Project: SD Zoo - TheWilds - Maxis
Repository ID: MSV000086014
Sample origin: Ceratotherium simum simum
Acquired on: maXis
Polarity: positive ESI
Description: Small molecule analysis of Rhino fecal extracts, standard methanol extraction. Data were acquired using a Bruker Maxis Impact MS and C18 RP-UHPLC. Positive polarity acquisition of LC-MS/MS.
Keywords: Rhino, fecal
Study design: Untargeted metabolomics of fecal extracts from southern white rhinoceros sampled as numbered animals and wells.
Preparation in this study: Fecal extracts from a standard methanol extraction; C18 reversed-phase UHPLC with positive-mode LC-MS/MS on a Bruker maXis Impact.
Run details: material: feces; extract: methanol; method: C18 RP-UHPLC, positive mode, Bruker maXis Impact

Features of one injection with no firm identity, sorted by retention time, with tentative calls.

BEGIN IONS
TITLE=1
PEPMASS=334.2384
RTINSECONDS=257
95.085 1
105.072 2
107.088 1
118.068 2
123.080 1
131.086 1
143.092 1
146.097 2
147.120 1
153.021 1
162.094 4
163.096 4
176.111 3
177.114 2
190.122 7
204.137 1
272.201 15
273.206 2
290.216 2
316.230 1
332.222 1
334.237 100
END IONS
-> Likely formula C20H31NO3 ([M+H]+, ion C20H32NO3+).
Peak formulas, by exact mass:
95.085 = C7H11+
105.072 = C8H9+
123.080 = C8H11O+
131.086 = C10H11+
146.097 = C10H12N+
190.122 = C12H16NO+
204.137 = C13H18NO+
272.201 = C18H26NO+
290.216 = C18H28NO2+
316.230 = C20H30NO2+
334.237 = C20H32NO3+ (precursor)

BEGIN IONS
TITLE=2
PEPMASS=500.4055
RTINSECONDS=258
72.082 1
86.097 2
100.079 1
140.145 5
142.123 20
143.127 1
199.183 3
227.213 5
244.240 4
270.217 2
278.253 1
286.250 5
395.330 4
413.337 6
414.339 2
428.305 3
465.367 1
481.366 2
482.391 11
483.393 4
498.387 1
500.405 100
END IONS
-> Fragments with one fitting formula: 140.145 C9H18N+, 86.097 C5H12N+, 72.082 C4H10N+.

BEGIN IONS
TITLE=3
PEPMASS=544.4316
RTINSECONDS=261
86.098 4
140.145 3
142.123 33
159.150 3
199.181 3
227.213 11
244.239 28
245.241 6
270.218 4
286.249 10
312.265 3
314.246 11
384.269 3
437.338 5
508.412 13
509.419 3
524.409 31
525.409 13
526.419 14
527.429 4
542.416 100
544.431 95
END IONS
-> Precursor loses H2O to 526.419, 2 H2O to 508.412.
